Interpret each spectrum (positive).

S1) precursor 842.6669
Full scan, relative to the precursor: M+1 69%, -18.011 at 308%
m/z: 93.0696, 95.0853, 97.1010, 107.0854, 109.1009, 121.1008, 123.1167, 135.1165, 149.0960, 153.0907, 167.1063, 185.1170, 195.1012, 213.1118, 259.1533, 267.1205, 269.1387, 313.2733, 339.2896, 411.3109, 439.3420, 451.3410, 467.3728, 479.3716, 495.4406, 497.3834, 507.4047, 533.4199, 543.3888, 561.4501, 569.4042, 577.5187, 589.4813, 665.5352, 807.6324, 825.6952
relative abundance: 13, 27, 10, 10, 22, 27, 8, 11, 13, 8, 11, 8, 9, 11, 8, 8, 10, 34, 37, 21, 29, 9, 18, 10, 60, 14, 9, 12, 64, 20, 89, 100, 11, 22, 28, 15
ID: Low-mass fragments fit 149.0960 C10H13O+, 135.1165 C10H15+, 123.1167 C9H15+, 121.1008 C9H13+, 109.1009 C8H13+, 107.0854 C8H11+, 97.1010 C7H13+, 95.0853 C7H11+, 93.0696 C7H9+. Formula: undetermined. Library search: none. Observed at 8.0 min. Collision energy 35.

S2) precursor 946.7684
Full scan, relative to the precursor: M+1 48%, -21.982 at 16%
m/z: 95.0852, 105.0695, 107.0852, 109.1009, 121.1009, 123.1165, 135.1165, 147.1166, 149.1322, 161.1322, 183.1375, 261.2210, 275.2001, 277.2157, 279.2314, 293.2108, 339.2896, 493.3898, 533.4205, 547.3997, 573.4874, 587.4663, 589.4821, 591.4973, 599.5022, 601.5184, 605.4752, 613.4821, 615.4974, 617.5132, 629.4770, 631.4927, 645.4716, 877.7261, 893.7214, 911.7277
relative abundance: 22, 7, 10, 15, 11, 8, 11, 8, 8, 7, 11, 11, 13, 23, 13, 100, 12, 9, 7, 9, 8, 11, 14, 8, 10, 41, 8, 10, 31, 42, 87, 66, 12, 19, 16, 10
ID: Tentative composition C57H104NO9+. Observed at 8.0 min. Collision energy 35.
Peaks: 893.7214 = C57H97O7+ (loss of 2 H2O + NH3); 645.4716 = C39H65O7+; 631.4927 = C39H67O6+; 629.4770 = C39H65O6+; 617.5132 = C39H69O5+; 615.4974 = C39H67O5+; 613.4821 = C39H65O5+; 605.4752 = C37H65O6+; 601.5184 = C39H69O4+; 599.5022 = C39H67O4+; 591.4973 = C37H67O5+; 589.4821 = C37H65O5+; 587.4663 = C37H63O5+; 573.4874 = C37H65O4+; 547.3997 = C33H55O6+; 533.4205 = C33H57O5+; 339.2896 = C21H39O3+; 293.2108 = C18H29O3+; 279.2314 = C18H31O2+; 277.2157 = C18H29O2+; 275.2001 = C18H27O2+; 261.2210 = C18H29O+; 183.1375 = C11H19O2+; 161.1322 = C12H17+; 149.1322 = C11H17+; 147.1166 = C11H15+; 135.1165 = C10H15+; 123.1165 = C9H15+; 121.1009 = C9H13+; 109.1009 = C8H13+; 107.0852 = C8H11+; 105.0695 = C8H9+; 95.0852 = C7H11+

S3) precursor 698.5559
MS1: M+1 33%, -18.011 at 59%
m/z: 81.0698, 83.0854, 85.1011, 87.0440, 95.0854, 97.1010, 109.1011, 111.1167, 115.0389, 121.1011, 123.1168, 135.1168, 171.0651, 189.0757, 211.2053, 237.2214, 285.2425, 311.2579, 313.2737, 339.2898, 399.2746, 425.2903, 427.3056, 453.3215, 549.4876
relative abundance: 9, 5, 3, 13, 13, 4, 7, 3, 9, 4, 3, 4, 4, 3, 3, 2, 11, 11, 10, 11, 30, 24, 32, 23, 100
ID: Tentative composition C40H76NO8+. Estimated probability 0.55. Observed at 8.0 min. Collision energy 35.
Peaks: 549.4876 = C35H65O4+; 453.3215 = C26H45O6+; 427.3056 = C24H43O6+; 425.2903 = C24H41O6+; 399.2746 = C22H39O6+; 339.2898 = C21H39O3+; 313.2737 = C19H37O3+; 311.2579 = C19H35O3+; 285.2425 = C17H33O3+; 135.1168 = C10H15+; 115.0389 = C5H7O3+; 109.1011 = C8H13+; 95.0854 = C7H11+; 87.0440 = C4H7O2+; 83.0854 = C6H11+; 81.0698 = C6H9+

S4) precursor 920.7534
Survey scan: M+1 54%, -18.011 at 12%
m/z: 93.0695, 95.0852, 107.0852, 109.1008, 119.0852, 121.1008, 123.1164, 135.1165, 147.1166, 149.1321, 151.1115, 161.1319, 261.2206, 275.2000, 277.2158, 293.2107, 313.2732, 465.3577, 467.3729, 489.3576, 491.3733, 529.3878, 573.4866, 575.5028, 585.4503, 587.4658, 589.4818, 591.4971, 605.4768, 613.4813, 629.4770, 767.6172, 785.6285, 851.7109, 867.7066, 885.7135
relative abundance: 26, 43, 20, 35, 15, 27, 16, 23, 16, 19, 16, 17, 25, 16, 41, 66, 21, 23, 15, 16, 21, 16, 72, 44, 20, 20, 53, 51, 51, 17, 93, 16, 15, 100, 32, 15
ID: Tentative composition C55H102NO9+. Estimated probability 0.71. Observed at 8.0 min. Collision energy 35.
Peaks: 885.7135 = C55H97O8+ (loss of H2O + NH3); 867.7066 = C55H95O7+ (loss of 2 H2O + NH3); 605.4768 = C37H65O6+; 591.4971 = C37H67O5+; 589.4818 = C37H65O5+; 587.4658 = C37H63O5+; 575.5028 = C37H67O4+; 573.4866 = C37H65O4+; 491.3733 = C30H51O5+; 489.3576 = C30H49O5+; 467.3729 = C28H51O5+; 465.3577 = C28H49O5+; 313.2732 = C19H37O3+; 293.2107 = C18H29O3+; 277.2158 = C18H29O2+; 275.2000 = C18H27O2+; 261.2206 = C18H29O+; 161.1319 = C12H17+; 151.1115 = C10H15O+; 149.1321 = C11H17+; 147.1166 = C11H15+; 135.1165 = C10H15+; 123.1164 = C9H15+; 121.1008 = C9H13+; 119.0852 = C9H11+; 109.1008 = C8H13+; 107.0852 = C8H11+; 95.0852 = C7H11+; 93.0695 = C7H9+

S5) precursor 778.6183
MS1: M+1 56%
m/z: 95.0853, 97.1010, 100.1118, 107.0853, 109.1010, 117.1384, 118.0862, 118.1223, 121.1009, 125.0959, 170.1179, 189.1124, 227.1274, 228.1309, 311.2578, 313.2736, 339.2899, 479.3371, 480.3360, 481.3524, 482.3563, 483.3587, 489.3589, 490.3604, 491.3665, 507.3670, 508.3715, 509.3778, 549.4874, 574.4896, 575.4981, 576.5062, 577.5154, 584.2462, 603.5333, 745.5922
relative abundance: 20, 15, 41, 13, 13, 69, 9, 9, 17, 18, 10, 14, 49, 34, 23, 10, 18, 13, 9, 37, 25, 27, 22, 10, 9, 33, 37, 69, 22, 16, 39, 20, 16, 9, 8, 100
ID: Low-mass fragments fit 170.1179 C9H16NO2+, 125.0959 C8H13O+, 121.1009 C9H13+, 118.1223 C6H16NO+, 118.0862 C5H12NO2+, 117.1384 C6H17N2+, 109.1010 C8H13+, 107.0853 C8H11+, 100.1118 C6H14N+, 97.1010 C7H13+, 95.0853 C7H11+. Formula: undetermined. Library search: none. Observed at 8.0 min. Collision energy 35.

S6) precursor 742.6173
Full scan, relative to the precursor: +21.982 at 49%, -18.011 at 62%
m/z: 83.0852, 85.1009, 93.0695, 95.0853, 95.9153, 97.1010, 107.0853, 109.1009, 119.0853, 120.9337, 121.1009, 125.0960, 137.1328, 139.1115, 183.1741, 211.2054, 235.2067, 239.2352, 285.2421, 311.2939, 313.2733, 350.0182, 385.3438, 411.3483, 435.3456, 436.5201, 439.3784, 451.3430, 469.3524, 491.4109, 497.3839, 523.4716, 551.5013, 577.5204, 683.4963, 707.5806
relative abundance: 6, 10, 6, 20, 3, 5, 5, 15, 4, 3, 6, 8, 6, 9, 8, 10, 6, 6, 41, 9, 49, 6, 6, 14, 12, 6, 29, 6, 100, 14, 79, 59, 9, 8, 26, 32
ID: C43H84NO8+; most likely C43H80O8 as [M+NH4]+. No structure assigned. Estimated probability 0.90. Observed at 8.0 min. Collision energy 35.
Peaks: 707.5806 = C43H79O7+ (loss of H2O + NH3); 551.5013 = C35H67O4+; 523.4716 = C33H63O4+; 497.3839 = C29H53O6+; 469.3524 = C27H49O6+; 439.3784 = C27H51O4+; 313.2733 = C19H37O3+; 311.2939 = C20H39O2+; 285.2421 = C17H33O3+; 211.2054 = C14H27O+; 183.1741 = C12H23O+; 139.1115 = C9H15O+; 137.1328 = C10H17+; 125.0960 = C8H13O+; 121.1009 = C9H13+; 119.0853 = C9H11+; 109.1009 = C8H13+; 107.0853 = C8H11+; 97.1010 = C7H13+; 95.0853 = C7H11+; 93.0695 = C7H9+; 85.1009 = C6H13+; 83.0852 = C6H11+

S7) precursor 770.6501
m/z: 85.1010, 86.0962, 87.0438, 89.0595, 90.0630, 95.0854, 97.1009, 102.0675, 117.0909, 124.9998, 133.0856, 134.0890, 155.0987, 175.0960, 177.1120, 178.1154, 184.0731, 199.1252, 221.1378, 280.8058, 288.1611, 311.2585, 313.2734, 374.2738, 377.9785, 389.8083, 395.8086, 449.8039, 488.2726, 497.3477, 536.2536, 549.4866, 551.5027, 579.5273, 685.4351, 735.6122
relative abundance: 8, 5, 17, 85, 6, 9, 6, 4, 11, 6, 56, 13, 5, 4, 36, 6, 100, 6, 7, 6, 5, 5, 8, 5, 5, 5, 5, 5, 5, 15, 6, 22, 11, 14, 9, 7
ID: Low-mass fragments fit 133.0856 C6H13O3+, 117.0909 C6H13O2+, 97.1009 C7H13+, 95.0854 C7H11+, 89.0595 C4H9O2+, 87.0438 C4H7O2+, 86.0962 C5H12N+, 85.1010 C6H13+. Formula: undetermined. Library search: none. The spectrum may be mixed. Observed at 8.0 min. Collision energy 35.

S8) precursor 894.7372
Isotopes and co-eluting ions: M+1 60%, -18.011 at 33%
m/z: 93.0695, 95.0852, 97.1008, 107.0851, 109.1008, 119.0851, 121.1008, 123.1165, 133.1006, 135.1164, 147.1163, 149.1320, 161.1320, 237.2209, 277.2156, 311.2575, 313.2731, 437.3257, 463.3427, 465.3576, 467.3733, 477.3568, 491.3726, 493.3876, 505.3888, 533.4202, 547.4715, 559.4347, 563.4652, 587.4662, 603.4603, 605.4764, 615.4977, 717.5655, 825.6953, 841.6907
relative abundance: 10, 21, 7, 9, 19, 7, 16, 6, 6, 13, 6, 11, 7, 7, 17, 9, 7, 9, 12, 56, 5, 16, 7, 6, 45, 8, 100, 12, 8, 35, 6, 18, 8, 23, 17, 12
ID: Low-mass fragments fit 161.1320 C12H17+, 149.1320 C11H17+, 147.1163 C11H15+, 135.1164 C10H15+, 133.1006 C10H13+, 123.1165 C9H15+, 121.1008 C9H13+, 119.0851 C9H11+, 109.1008 C8H13+, 107.0851 C8H11+, 97.1008 C7H13+, 95.0852 C7H11+, 93.0695 C7H9+. Formula: undetermined. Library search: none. Observed at 8.0 min. Collision energy 35.

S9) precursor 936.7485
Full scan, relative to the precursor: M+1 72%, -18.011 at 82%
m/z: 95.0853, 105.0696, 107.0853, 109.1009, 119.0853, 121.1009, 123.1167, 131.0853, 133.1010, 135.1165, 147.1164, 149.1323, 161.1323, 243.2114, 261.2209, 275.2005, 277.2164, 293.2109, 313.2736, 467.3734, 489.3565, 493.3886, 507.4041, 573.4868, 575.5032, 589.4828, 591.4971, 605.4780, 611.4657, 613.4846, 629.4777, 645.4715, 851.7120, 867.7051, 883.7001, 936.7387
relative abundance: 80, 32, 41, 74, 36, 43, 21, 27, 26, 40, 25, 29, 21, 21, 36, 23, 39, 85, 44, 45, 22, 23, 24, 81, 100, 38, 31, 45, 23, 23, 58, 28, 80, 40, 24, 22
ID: Low-mass fragments fit 161.1323 C12H17+, 149.1323 C11H17+, 147.1164 C11H15+, 135.1165 C10H15+, 133.1010 C10H13+, 131.0853 C10H11+, 123.1167 C9H15+, 121.1009 C9H13+, 119.0853 C9H11+, 109.1009 C8H13+, 107.0853 C8H11+, 105.0696 C8H9+, 95.0853 C7H11+. Formula: undetermined. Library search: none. Observed at 8.0 min. Collision energy 35.

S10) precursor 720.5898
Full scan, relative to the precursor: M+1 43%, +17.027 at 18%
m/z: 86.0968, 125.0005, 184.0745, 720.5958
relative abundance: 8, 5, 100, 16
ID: C40H83NO7P+; most likely C40H82NO7P as [M+H]+. No structure assigned. Likely class: Glycerophospholipids. Estimated probability 0.84. Observed at 8.0 min. Collision energy 35.
Peaks: 720.5958 = precursor; 184.0745 = C12H10NO+; 125.0005 = C2H6O4P+; 86.0968 = C5H12N+

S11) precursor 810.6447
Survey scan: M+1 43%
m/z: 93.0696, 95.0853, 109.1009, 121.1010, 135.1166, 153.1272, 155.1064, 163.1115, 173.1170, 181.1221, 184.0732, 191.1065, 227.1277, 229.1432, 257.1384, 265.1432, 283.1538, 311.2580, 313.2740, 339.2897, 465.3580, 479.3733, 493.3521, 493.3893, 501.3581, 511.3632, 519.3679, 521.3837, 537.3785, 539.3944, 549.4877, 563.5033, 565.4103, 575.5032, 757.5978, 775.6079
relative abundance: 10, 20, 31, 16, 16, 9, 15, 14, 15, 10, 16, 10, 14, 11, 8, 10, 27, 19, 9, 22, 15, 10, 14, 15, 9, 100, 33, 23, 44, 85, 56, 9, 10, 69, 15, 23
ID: Tentative composition C47H88NO9+. Observed at 8.0 min. Collision energy 35.
Peaks: 775.6079 = C47H83O8+ (loss of H2O + NH3); 757.5978 = C47H81O7+ (loss of 2 H2O + NH3); 575.5032 = C37H67O4+; 565.4103 = C33H57O7+; 563.5033 = C36H67O4+; 549.4877 = C35H65O4+; 539.3944 = C31H55O7+; 537.3785 = C31H53O7+; 521.3837 = C31H53O6+; 511.3632 = C29H51O7+; 493.3893 = C30H53O5+; 493.3521 = C29H49O6+; 479.3733 = C29H51O5+; 465.3580 = C28H49O5+; 339.2897 = C21H39O3+; 313.2740 = C19H37O3+; 311.2580 = C19H35O3+; 283.1538 = C15H23O5+; 265.1432 = C15H21O4+; 257.1384 = C13H21O5+; 229.1432 = C12H21O4+; 227.1277 = C12H19O4+; 191.1065 = C12H15O2+; 184.0732 = C9H12O4+•; 181.1221 = C11H17O2+; 173.1170 = C9H17O3+; 163.1115 = C11H15O+; 155.1064 = C9H15O2+; 153.1272 = C10H17O+; 135.1166 = C10H15+; 121.1010 = C9H13+; 109.1009 = C8H13+; 95.0853 = C7H11+; 93.0696 = C7H9+

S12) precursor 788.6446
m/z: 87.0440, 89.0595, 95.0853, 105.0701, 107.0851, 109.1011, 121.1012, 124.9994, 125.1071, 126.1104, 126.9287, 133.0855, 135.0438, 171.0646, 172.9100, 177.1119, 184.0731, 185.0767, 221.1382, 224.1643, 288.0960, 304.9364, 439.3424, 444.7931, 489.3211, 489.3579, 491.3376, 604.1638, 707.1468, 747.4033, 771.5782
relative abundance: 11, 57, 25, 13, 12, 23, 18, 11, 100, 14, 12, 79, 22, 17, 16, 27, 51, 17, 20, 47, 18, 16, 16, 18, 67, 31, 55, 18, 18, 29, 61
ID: Low-mass fragments fit 133.0855 C6H13O3+, 125.1071 C7H13N2+, 121.1012 C9H13+, 109.1011 C8H13+, 107.0851 C8H11+, 105.0701 C8H9+, 95.0853 C7H11+, 89.0595 C4H9O2+, 87.0440 C4H7O2+. Formula: undetermined. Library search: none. Observed at 8.0 min. Collision energy 35.

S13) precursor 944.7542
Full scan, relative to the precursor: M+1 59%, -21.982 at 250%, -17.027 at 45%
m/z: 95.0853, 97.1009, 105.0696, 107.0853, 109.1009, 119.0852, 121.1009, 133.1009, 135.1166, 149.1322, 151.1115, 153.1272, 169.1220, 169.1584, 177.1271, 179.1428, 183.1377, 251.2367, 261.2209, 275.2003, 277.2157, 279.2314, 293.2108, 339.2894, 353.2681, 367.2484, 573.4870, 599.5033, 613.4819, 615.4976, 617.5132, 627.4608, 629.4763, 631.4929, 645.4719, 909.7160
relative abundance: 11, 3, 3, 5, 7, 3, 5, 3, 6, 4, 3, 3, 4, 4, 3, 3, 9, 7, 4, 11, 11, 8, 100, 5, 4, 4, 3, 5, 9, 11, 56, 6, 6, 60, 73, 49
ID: C57H102NO9+; most likely C57H98O9 as [M+NH4]+. No structure assigned. Estimated probability 0.79. Observed at 8.0 min. Collision energy 35.
Peaks: 909.7160 = C57H97O8+ (loss of H2O + NH3); 645.4719 = C39H65O7+; 631.4929 = C39H67O6+; 629.4763 = C39H65O6+; 627.4608 = C39H63O6+; 617.5132 = C39H69O5+; 615.4976 = C39H67O5+; 613.4819 = C39H65O5+; 599.5033 = C39H67O4+; 339.2894 = C21H39O3+; 293.2108 = C18H29O3+; 279.2314 = C18H31O2+; 277.2157 = C18H29O2+; 275.2003 = C18H27O2+; 251.2367 = C17H31O+; 183.1377 = C11H19O2+; 135.1166 = C10H15+; 121.1009 = C9H13+; 109.1009 = C8H13+; 107.0853 = C8H11+; 95.0853 = C7H11+

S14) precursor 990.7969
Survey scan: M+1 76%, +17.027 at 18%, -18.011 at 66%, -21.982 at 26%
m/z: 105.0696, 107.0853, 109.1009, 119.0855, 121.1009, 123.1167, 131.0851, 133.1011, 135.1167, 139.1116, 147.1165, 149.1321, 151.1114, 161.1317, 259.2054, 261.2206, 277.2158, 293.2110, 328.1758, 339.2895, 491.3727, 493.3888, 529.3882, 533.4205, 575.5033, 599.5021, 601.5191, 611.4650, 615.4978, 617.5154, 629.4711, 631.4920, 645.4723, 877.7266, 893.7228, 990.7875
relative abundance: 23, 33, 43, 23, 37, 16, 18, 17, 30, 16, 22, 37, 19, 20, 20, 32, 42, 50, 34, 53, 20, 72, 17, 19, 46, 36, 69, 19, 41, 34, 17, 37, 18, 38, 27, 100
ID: Low-mass fragments fit 161.1317 C12H17+, 151.1114 C10H15O+, 149.1321 C11H17+, 147.1165 C11H15+, 139.1116 C9H15O+, 135.1167 C10H15+, 133.1011 C10H13+, 131.0851 C10H11+, 123.1167 C9H15+, 121.1009 C9H13+, 119.0855 C9H11+, 109.1009 C8H13+, 107.0853 C8H11+, 105.0696 C8H9+. Formula: undetermined. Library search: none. Observed at 8.0 min. Collision energy 35.

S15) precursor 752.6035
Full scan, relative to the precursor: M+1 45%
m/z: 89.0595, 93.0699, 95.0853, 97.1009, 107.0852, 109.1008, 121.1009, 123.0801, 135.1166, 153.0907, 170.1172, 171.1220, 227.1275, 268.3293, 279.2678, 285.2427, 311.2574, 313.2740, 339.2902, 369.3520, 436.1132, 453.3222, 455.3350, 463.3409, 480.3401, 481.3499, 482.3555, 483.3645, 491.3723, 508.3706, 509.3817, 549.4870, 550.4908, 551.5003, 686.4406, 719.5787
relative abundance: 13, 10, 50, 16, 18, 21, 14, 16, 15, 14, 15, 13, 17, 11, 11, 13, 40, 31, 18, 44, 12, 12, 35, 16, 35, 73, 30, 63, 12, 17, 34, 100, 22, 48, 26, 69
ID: Tentative composition C44H82NO8+. Observed at 8.0 min. Collision energy 35.
Peaks: 551.5003 = C35H67O4+; 549.4870 = C35H65O4+; 509.3817 = C30H53O6+; 491.3723 = C30H51O5+; 481.3499 = C28H49O6+; 463.3409 = C28H47O5+; 455.3350 = C26H47O6+; 369.3520 = C27H45+; 339.2902 = C24H37N+•; 313.2740 = C19H37O3+; 311.2574 = C19H35O3+; 285.2427 = C17H33O3+; 279.2678 = C19H35O+; 227.1275 = C12H19O4+; 170.1172 = C9H16NO2+; 153.0907 = C9H13O2+; 135.1166 = C10H15+; 123.0801 = C8H11O+; 121.1009 = C9H13+; 109.1008 = C8H13+; 107.0852 = C8H11+; 97.1009 = C7H13+; 95.0853 = C7H11+; 93.0699 = C7H9+

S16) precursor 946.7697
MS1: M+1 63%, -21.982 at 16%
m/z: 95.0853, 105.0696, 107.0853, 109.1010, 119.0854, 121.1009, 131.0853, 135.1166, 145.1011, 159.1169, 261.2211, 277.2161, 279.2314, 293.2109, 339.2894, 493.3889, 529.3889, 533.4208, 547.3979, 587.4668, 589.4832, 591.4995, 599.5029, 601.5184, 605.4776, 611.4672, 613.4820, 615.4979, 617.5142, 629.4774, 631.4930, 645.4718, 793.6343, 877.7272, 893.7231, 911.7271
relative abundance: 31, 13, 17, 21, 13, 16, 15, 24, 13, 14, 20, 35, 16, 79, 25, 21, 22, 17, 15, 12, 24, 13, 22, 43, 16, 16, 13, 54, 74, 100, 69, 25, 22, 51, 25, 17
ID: Tentative composition C57H104NO9+. Observed at 8.0 min. Collision energy 35.
Peaks: 893.7231 = C57H97O7+ (loss of 2 H2O + NH3); 645.4718 = C39H65O7+; 631.4930 = C39H67O6+; 629.4774 = C39H65O6+; 617.5142 = C39H69O5+; 615.4979 = C39H67O5+; 613.4820 = C39H65O5+; 605.4776 = C37H65O6+; 601.5184 = C39H69O4+; 599.5029 = C39H67O4+; 589.4832 = C37H65O5+; 587.4668 = C37H63O5+; 547.3979 = C33H55O6+; 533.4208 = C33H57O5+; 529.3889 = C33H53O5+; 493.3889 = C30H53O5+; 339.2894 = C21H39O3+; 293.2109 = C18H29O3+; 279.2314 = C18H31O2+; 277.2161 = C18H29O2+; 261.2211 = C18H29O+; 159.1169 = C12H15+; 145.1011 = C11H13+; 135.1166 = C10H15+; 131.0853 = C10H11+; 121.1009 = C9H13+; 119.0854 = C9H11+; 109.1010 = C8H13+; 107.0853 = C8H11+; 105.0696 = C8H9+; 95.0853 = C7H11+

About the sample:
Source: Homo sapiens
Instrument: Obitrap ID-X Tribrid
Clinical group: deceased body donor
Material: tibial bone
Time: 2-10 days (fresh, pre-placement)
Decomposition stage: Fresh
Method: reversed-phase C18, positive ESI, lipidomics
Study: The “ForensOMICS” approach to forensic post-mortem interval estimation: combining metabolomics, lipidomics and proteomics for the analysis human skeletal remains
